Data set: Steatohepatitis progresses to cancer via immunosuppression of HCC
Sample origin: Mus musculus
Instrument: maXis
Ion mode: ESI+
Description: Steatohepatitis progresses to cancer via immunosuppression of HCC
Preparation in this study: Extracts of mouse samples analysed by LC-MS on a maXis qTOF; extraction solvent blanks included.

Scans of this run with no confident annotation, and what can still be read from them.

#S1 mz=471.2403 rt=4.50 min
105.0693:11[C8H9+] 121.1004:13[C9H13+] 131.0852:14[C10H11+] 133.0985:25 145.1015:18[C11H13+] 147.1154:10[C11H15+] 159.1160:27[C12H15+] 161.1309:20[C12H17+] 209.1482:10 213.1608:14 241.1927:10[C18H25+] 259.1648:12 275.2005:19 337.2537:20[C21H37OS+] 355.2609:92 356.2657:18 373.2716:40[C24H37O3+ (loss of H2O4S)] 429.2632:13 453.2306:100[C24H37O6S+ (loss of H2O)] 454.2298:22 455.2335:14 471.2410:40[C24H39O7S+ (precursor)]
Call: The ion is C24H39O7S+. Class: Steroids and steroid derivatives. A better scan would help confirm this.

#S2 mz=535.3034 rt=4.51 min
121.1055:4 126.0184:13[C5H4NO3+] 135.1199:3 142.9375:11 144.1010:7[C7H14NO2+] 151.1148:5 249.1847:10[C16H25O2+] 313.1820:5 333.2034:4 401.3041:3[C23H45O3S+] 409.3023:8[C23H41N2O4+] 410.2869:22[C23H40NO5+] 411.2903:13 462.2644:4 473.2405:5 484.2424:4 498.2794:4 517.2980:4 532.2659:7 533.2098:17 533.3188:4 535.3044:100[C25H47N2O8S+ (precursor)]
Call: C25H47N2O8S+; most likely C25H46N2O8S as [M+H]+. No structure assigned. A better scan would help confirm this.
Candidates for C25H46N2O8S [M+H]+, with the chance of each: C[N+](C)(C)CC(CC(=O)[O-])OC(=O)CCCCCCCC=CCCCCCC(=O)NCCS(=O)(=O)O (in silico), p=15%; something else, p=85%

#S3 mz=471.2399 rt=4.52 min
133.1006:12[C10H13+] 147.1189:8[C8H19S+] 159.1145:11 167.1089:8 195.1423:7 207.1397:9[C10H23O2S+] 213.1594:10 229.1558:9[C16H21O+] 247.1694:8 257.1877:9[C18H25O+] 275.1996:21[C18H27O2+] 311.1289:10[C16H23O4S+] 337.2525:11[C21H37OS+] 355.2636:100[C21H39O2S+] 356.2660:19 373.2721:30[C24H37O3+ (loss of H2O4S)] 374.2739:11 453.2313:96[C24H37O6S+ (loss of H2O)] 454.2291:21 456.2366:8 469.2538:7 471.2438:23[C24H39O7S+ (precursor)]
Call: The ion is C24H39O7S+. Class: Steroids and steroid derivatives. A better scan would help confirm this.

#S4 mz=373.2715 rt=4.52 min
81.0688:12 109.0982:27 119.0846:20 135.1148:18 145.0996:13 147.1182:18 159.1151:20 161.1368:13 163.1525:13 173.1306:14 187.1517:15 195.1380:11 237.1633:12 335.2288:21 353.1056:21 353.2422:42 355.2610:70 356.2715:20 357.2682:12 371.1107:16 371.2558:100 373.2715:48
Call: The ion is C24H37O3+.

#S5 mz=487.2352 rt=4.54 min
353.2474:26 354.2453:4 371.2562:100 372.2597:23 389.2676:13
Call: Tentative composition C24H39O8S+. A better scan would help confirm this. Much of the strong signal is not assigned to this ion.

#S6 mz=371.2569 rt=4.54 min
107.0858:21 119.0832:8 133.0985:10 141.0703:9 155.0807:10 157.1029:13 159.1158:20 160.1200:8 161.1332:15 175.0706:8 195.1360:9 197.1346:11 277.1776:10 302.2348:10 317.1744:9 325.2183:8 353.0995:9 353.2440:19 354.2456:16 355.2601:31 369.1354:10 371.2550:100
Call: The ion is C24H35O3+. May be an in-source fragment.

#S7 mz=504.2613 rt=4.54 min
143.0852:16[C11H11+] 145.1010:27[C11H13+] 159.1166:16[C12H15+] 167.1072:19 211.1449:19 233.1541:19 255.1754:23[C15H27OS+] 353.2489:52 355.2592:32 371.2573:98[C21H39O3S+] 372.2599:20 373.2786:37 406.2954:30[C24H40NO4+ (loss of H2O4S)] 411.2524:39[C23H39O4S+ (loss of CH3NO4)] 424.3031:100[C24H42NO5+ (loss of SO3)] 425.3076:24 453.2291:22 469.3336:17 485.3154:25 487.3553:18 501.3115:35 502.2726:17
Call: Tentative composition C24H42NO8S+.

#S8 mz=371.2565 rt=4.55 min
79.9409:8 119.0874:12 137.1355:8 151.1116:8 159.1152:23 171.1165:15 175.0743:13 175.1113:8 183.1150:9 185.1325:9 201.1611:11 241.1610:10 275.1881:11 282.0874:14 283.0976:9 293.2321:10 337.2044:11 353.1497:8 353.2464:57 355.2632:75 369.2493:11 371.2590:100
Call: The ion is C24H35O3+.
